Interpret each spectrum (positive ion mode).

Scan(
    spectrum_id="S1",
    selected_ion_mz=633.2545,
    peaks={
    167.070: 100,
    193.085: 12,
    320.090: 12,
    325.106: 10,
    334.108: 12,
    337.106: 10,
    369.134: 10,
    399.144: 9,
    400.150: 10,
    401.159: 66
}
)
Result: Best ion formula, uncertain: C32H41O13+. Energy setting: 27.5.
Peaks: 167.070 C9H11O3+ | 193.085 C11H13O3+ | 320.090 C16H16O7+• | 325.106 C19H17O5+ | 337.106 C20H17O5+ | 369.134 C21H21O6+ | 399.144 C22H23O7+ | 401.159 C22H25O7+

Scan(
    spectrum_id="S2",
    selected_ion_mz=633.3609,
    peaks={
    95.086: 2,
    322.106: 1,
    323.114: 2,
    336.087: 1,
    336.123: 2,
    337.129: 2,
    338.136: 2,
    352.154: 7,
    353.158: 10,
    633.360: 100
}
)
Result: Best ion formula, uncertain: C33H54NaO10+. Energy setting: 27.5.
Peaks: 95.086 C7H11+ | 322.106 C16H18O7+• | 337.129 C17H21O7+ | 338.136 C17H22O7+• | 353.158 C16H26NaO7+ | 633.360 precursor

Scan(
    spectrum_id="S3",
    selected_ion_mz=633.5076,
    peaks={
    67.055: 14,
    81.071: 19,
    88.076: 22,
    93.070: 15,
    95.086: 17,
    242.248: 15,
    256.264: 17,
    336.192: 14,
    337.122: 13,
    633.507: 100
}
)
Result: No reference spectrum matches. Formula: undetermined. Low-mass fragments fit 95.086 C7H11+, 93.070 C7H9+, 88.076 C4H10NO+. Energy setting: 27.5.

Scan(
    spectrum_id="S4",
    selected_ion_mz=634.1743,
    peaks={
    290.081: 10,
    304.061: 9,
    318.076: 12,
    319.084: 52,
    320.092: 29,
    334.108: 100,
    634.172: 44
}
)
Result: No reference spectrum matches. Candidate ion formulas, none certain: C22H37NO18P+, score 0.47; C27H33NNaO15+, score 0.43. Energy setting: 27.5.

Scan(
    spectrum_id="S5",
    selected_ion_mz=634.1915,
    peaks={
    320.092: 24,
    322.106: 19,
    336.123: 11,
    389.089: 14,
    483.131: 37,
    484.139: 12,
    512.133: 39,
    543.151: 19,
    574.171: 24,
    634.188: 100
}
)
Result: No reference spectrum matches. Candidate ion formulas, none certain: C33H32NO12+, score 0.49. Losses from the precursor: C2H4O2 to 574.171. Energy setting: 27.5.

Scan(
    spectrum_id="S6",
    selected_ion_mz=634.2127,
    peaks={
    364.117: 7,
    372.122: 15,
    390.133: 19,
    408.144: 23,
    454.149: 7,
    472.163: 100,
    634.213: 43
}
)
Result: Best ion formula, uncertain: C30H36NO14+. Energy setting: 27.5.

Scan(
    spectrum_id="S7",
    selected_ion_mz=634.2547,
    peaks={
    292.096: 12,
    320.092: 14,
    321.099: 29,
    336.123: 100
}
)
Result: Best ion formula, uncertain: C37H36N3O7+. Energy setting: 27.5.
Peaks: 292.096 C18H14NO3+ | 320.092 C19H14NO4+ | 321.099 C19H15NO4+• | 336.123 C20H18NO4+

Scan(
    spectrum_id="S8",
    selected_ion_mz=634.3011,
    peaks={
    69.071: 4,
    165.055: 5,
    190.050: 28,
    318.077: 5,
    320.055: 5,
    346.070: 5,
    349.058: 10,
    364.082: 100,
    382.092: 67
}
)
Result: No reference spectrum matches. Candidate ion formulas, none certain: C36H44NO9+, score 0.41. Energy setting: 27.5.

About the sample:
Study organism: Coptis chinensis
MS platform: Q Exactive
Dataset: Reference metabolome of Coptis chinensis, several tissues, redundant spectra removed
